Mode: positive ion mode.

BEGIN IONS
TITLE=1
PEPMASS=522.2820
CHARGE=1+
67.0548 174 C5H7+
69.0705 116 C5H9+
79.0547 52 C6H7+
81.0703 243 C6H9+
83.0859 81 C6H11+
86.0969 89 C5H12N+
88.0398 50 C3H6NO2+
91.0545 30
93.0702 75 C7H9+
95.0858 228 C7H11+
97.0650 29
97.1015 55 C7H13+
104.1072 415 C5H14NO+
105.0702 29
105.1104 103
107.0857 56 C8H11+
109.1012 117 C8H13+
119.0855 39
121.1011 54 C9H13+
123.1168 68 C9H15+
124.9994 31
133.1010 46 C10H13+
135.1165 42 C10H15+
147.1166 47 C11H15+
161.1318 44 C12H17+
163.1482 36
173.0201 29
175.1473 29
184.0730 788 C5H15NO4P+
185.0766 219
186.0773 40
245.2261 28
263.2365 46 C18H31O+
337.2722 999 C21H37O3+ (loss of C3H8NO6P)
338.2754 140
350.2687 51 C21H36NO3+ (loss of C3H9O6P)
END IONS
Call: A weak lead: LPS 18:2, C24H44NO9P, [M+H]+. (p = 0.53). RT = 9.1 min

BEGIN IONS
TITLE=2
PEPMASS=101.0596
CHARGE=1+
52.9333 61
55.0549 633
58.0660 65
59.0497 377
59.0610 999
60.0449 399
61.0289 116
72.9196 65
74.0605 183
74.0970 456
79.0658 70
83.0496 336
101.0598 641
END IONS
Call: Ion formula C5H9O2+; adduct and structure open. RT = 9.1 min

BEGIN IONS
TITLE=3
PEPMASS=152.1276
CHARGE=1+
59.0498 195 C3H7O+ (loss of C3H11NO2)
73.0653 999 C4H9O+ (loss of C2H9NO2)
74.0688 34
88.0047 102
89.0601 489 C4H9O2+ (loss of C2H9NO)
93.0703 42
97.0099 43
115.9641 70
117.0910 154 C6H13O2+ (loss of H2O + NH3)
133.9749 38
135.1013 348 C6H15O3+ (loss of NH3)
END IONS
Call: Tentatively 2-(2-Ethoxyethoxy)ethanol, CCOCCOCCO (C6H14O3, [M+NH4]+). (p = 0.64). RT = 9.1 min.
Possible structures for C6H14O3 [M+NH4]+ (probability): 0.64 2-(2-Ethoxyethoxy)ethanol, CCOCCOCCO; 0.36 something else

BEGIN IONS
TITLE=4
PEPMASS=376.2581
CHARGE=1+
57.0706 6 C4H9+ from *C(C)(C)C
75.0265 5
159.8885 6
177.0629 5
209.1280 40 C11H17N2O2+ (loss of C10H17NO)
226.2157 10 C14H28NO+ (loss of C7H6N2O2)
291.6852 6
292.2004 49
293.1844 86
294.1868 7
302.1860 132 C17H24N3O2+ (loss of C4H10O)
303.1894 11
358.2466 22
376.2580 999 precursor
END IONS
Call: [M+H]+ of C21H33N3O3, probably CC(C)(C)C(=O)Nc1cc(NC(=O)C(C)(C)C)cc(NC(=O)C(C)(C)C)c1. (p = 0.76). RT = 9.2 min.
Possible structures for C21H33N3O3 [M+H]+ (probability): 0.76 CC(C)(C)C(=O)Nc1cc(NC(=O)C(C)(C)C)cc(NC(=O)C(C)(C)C)c1; 0.24 something else

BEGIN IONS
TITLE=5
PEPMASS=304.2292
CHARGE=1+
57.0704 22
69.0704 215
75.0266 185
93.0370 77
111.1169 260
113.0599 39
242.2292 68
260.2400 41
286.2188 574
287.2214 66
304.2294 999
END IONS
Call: Formula candidates: C16H34NO2S+ 0.61. The first would be C16H33NO2S as [M+H]+. Assuming C16H34NO2S+: fragment formulas: 286.2188 C16H32NOS+, 260.2400 C15H34NS+, 113.0599 C6H9O2+, 111.1169 C8H15+, 93.0370 C3H9OS+, 75.0266 C3H7S+, 69.0704 C5H9+. Precursor loses H2O to 286.2188. RT = 9.2 min

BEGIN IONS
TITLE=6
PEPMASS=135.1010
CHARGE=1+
59.0498 36
73.0653 999 C4H9O+ from *CCOCC
89.0601 212 C4H9O2+ (loss of C2H6O)
END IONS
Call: [M+H]+ of C6H14O3, probably 2-(2-Ethoxyethoxy)ethanol, CCOCCOCCO. (p = 0.80). RT = 9.2 min.
Possible structures for C6H14O3 [M+H]+ (probability): 0.80 2-(2-Ethoxyethoxy)ethanol, CCOCCOCCO; 0.20 something else

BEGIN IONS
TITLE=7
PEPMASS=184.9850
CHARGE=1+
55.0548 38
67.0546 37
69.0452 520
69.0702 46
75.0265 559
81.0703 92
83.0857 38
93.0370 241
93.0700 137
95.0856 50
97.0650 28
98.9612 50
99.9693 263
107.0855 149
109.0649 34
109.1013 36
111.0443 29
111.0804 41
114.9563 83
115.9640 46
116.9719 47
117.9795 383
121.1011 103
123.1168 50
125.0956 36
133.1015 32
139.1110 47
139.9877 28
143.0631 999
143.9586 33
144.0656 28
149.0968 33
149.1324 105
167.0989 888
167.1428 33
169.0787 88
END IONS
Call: No annotation. RT = 9.2 min

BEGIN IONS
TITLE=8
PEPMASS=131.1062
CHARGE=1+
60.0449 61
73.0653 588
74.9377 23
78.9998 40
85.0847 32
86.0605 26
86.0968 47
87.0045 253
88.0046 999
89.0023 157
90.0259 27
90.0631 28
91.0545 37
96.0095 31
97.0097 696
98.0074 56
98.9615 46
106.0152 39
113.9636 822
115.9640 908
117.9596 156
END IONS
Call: Likely formula C7H14O2 ([M+H]+, ion C7H15O2+). Much of the strong signal is not assigned to this ion. RT = 9.2 min

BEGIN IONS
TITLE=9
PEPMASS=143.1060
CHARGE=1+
55.0549 662 C4H7+ (loss of C4H8O2)
57.0707 96 C4H9+ (loss of C4H6O2)
59.0498 127 C3H7O+ (loss of C5H8O)
60.0451 65
67.0547 110 C5H7+ (loss of C3H8O2)
69.0342 101 C4H5O+ (loss of C4H10O)
69.0453 715
69.0704 345 C5H9+ (loss of C3H6O2)
70.0134 88
71.0498 633 C4H7O+ (loss of C4H8O)
72.0586 61
75.0267 266
79.0183 523
79.0551 91 C6H7+ (loss of C2H8O2)
81.0703 113 C6H9+ (loss of C2H6O2)
83.0502 72
83.0861 538 C6H11+ (loss of C2H4O2)
83.8678 68
85.0652 490 C5H9O+ (loss of C3H6O)
88.0235 108
97.0286 95
97.0652 143 C6H9O+ (loss of C2H6O)
97.1015 909 C7H13+ (loss of CH2O2)
107.0859 370 C8H11+ (loss of 2 H2O)
125.0234 999
125.0599 92
125.0960 561 C8H13O+ (loss of H2O)
143.1068 338 precursor
END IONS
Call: Likely formula C8H14O2 ([M+H]+, ion C8H15O2+). (p = 0.95). RT = 9.2 min.
Possible structures for C8H14O2 [M+H]+ (probability): 0.24 Cyclohexyl acetate, CC(=O)OC1CCCCC1; 0.08 hex-2-enyl acetate, CCCC=CCOC(C)=O; 0.07 Cyclohexylacetic acid, O=C(O)CC1CCCCC1; 0.05 CCCC1CCCC(=O)O1; 0.04 gamma-Octanolactone, CCCCC1CCC(=O)O1; 0.52 something else

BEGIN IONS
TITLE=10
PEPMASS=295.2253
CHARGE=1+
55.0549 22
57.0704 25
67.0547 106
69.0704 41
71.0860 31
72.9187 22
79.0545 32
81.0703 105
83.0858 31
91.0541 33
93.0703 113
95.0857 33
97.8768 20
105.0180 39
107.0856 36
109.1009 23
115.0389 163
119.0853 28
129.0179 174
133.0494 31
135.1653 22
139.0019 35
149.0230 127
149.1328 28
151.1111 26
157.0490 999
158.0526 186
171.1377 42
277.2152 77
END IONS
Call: Ion formula C18H31O3+; adduct and structure open. A better scan would help confirm this. Much of the strong signal is not assigned to this ion. RT = 9.2 min

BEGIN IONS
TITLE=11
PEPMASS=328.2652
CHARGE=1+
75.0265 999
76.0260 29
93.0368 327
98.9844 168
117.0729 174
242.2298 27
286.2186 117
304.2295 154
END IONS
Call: Formula candidates: C19H38NOS+ 0.43. Precursor loses C3H6 to 286.2186. RT = 9.3 min

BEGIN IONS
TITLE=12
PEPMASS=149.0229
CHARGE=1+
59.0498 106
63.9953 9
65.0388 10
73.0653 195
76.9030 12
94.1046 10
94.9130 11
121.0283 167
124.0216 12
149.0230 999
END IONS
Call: Ion formula C8H5O3+; adduct and structure open. May be an in-source fragment. RT = 9.3 min

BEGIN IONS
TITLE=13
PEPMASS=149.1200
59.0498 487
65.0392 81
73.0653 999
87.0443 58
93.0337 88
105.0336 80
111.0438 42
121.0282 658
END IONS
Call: No annotation. RT = 9.3 min

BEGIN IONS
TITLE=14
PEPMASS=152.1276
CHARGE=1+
59.0497 176 C3H7O+ (loss of C3H11NO2)
73.0652 999 C4H9O+ (loss of C2H9NO2)
74.0686 20
88.0044 104
89.0599 573 C4H9O2+ (loss of C2H9NO)
90.0633 23
93.0702 46
95.0493 20
97.0096 68
98.0072 20
100.0140 23
107.0856 20
111.0441 25
115.9637 84
117.0907 173 C6H13O2+ (loss of H2O + NH3)
117.9589 20
133.9746 60
135.1011 399 C6H15O3+ (loss of NH3)
138.9800 22
END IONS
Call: Tentatively 2-(2-Ethoxyethoxy)ethanol, CCOCCOCCO (C6H14O3, [M+NH4]+). Likely class: Organooxygen compounds. (p = 0.65). RT = 9.3 min.
Possible structures for C6H14O3 [M+NH4]+ (probability): 0.65 2-(2-Ethoxyethoxy)ethanol, CCOCCOCCO; 0.35 something else

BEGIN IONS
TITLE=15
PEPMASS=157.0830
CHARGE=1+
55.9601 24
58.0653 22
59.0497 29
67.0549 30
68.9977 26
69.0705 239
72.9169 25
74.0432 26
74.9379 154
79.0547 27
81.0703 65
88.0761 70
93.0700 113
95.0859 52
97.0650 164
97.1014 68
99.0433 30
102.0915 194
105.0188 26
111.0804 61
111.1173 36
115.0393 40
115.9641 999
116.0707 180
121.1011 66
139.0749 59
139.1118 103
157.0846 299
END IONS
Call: Ion formula C6H14NaO3+; adduct and structure open. Another ion of the same compound would help confirm this. Much of the strong signal is not assigned to this ion. RT = 9.3 min

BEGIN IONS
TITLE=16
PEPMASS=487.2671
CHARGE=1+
117.0732 63
119.0856 139 C9H11+
145.1011 66 C11H13+
149.0230 119 C8H5O3+
149.0594 449 C9H9O2+
151.0383 647 C8H7O3+
159.1162 62 C12H15+
161.1322 61 C12H17+
169.0488 71 C8H9O4+
169.1017 61 C13H13+
173.1320 58 C13H17+
175.1479 197 C13H19+
183.1159 48 C14H15+
185.1325 162 C14H17+
187.1476 53 C14H19+
205.0860 145 C12H13O3+
215.1787 323 C16H23+
225.1621 370
226.1693 125
243.1734 999 C17H23O+
243.1963 53 C14H27O3+
244.1781 81
279.1593 78 C16H23O4+
315.1222 72 C18H19O5+ (loss of C10H20O2)
328.2639 470
329.2661 64
337.1021 61
346.2756 696
347.2782 143
367.2266 141 C24H31O3+ (loss of C4H8O4)
371.2407 52
377.2101 70 C25H29O3+ (loss of C3H10O4)
395.2213 79 C25H31O4+ (loss of C3H8O3)
454.2919 259
480.3031 54
487.2648 60 precursor
END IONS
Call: Ion formula probably C28H39O7+. (p = 0.83). RT = 9.3 min

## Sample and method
The study covers: Bacteria, Fungi
Instrument: Q Exactive Plus
Preparation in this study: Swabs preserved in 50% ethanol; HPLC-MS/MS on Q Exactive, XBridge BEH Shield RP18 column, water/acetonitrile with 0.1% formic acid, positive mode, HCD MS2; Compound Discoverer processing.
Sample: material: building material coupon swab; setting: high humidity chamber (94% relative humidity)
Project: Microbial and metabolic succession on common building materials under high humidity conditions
Keywords: metabolomics, built environment
MassIVE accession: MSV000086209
